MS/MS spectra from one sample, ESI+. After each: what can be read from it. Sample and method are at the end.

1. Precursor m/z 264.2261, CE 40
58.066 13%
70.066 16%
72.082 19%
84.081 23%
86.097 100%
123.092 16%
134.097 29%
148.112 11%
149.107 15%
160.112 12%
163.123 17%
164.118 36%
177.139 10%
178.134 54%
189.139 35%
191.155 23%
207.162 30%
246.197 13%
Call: No annotation. The spectrum may be mixed. Retention 19.1 min.

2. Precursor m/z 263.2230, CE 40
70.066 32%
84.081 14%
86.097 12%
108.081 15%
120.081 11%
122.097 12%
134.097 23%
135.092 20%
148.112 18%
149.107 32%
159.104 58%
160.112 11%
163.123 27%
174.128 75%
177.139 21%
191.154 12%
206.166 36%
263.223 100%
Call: Low-mass fragments fit 108.081 C7H10N+, 86.097 C5H12N+, 84.081 C5H10N+, 70.066 C4H8N+. The spectrum may be mixed. Retention 17.4 min.

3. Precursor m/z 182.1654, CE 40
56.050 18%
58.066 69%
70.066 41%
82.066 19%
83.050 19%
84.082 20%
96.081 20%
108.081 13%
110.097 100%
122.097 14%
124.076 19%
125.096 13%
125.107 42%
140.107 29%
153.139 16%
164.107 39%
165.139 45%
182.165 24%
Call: C10H20N3+; most likely C10H19N3 as [M+H]+. No structure assigned. The spectrum may be mixed. Retention 19.9 min.
Peaks: m/z 182.165 C10H20N3+ (precursor); m/z 165.139 C10H17N2+ (NH3 lost); m/z 153.139 C9H17N2+ (CH3N lost); m/z 125.107 C7H13N2+ (C3H7N lost); m/z 110.097 C7H12N+ (C3H8N2 lost); m/z 108.081 C7H10N+ (C3H10N2 lost); m/z 96.081 C6H10N+ (C4H10N2 lost); m/z 84.082 C5H10N+ (C5H10N2 lost); m/z 82.066 C5H8N+ (C5H12N2 lost); m/z 70.066 C4H8N+ (C6H12N2 lost); m/z 58.066 C3H8N+ (C7H12N2 lost); m/z 56.050 C3H6N+ (C7H14N2 lost)

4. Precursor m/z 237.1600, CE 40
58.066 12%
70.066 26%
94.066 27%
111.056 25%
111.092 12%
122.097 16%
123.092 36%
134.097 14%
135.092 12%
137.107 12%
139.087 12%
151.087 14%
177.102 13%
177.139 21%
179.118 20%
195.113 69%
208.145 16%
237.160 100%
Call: Ion formula C13H21N2O2+; adduct and structure open. This ion alone may not settle the call. The spectrum may be mixed. Retention 19.8 min.
Peaks: m/z 237.160 C13H21N2O2+ (precursor); m/z 177.139 C11H17N2+ (C2H4O2 lost); m/z 151.087 C8H11N2O+ (C5H10O lost); m/z 139.087 C7H11N2O+ (C6H10O lost); m/z 137.107 C8H13N2+ (C5H8O2 lost); m/z 123.092 C7H11N2+ (C6H10O2 lost); m/z 111.092 C6H11N2+ (C7H10O2 lost); m/z 111.056 C5H7N2O+ (C8H14O lost); m/z 94.066 C6H8N+ (C7H13NO2 lost); m/z 70.066 C4H8N+ (C9H13NO2 lost); m/z 58.066 C3H8N+ (C10H13NO2 lost)

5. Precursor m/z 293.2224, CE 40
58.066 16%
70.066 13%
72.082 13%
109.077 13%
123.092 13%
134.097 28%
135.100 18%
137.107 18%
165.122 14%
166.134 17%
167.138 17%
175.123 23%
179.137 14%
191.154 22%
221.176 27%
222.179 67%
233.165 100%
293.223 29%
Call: Low-mass fragments fit 137.107 C8H13N2+, 123.092 C7H11N2+, 109.077 C6H9N2+, 72.082 C4H10N+, 70.066 C4H8N+. The spectrum may be mixed. Retention 17.1 min.

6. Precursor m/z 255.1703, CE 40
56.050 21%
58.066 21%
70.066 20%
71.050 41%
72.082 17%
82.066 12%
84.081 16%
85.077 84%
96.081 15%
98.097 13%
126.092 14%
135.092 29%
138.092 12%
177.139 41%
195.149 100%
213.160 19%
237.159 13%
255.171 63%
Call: Precursor loses C2H4O2 to 195.149. Low-mass fragments fit 98.097 C6H12N+, 96.081 C6H10N+, 85.077 C4H9N2+, 84.081 C5H10N+, 82.066 C5H8N+, 72.082 C4H10N+, 71.050 C4H7O+, 70.066 C4H8N+, 58.066 C3H8N+. The spectrum may be mixed. Retention 16.5 min.

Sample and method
Organism or sample type: Mus musculus
Acquired on: Thermo Q Exactive Plus Orbitrap
Sample metadata: method: positive ion mode, reversed phase C18; time: 8 weeks post-surgery; treatment: transverse aortic constriction; material: heart; genotype: hepatocyte-specific Fgf21 knockout (Alb-Cre); chromatography: Reversed phase; ACQUITY UPLC CSH C18 (100 x 2.1mm,1.7um)
Project: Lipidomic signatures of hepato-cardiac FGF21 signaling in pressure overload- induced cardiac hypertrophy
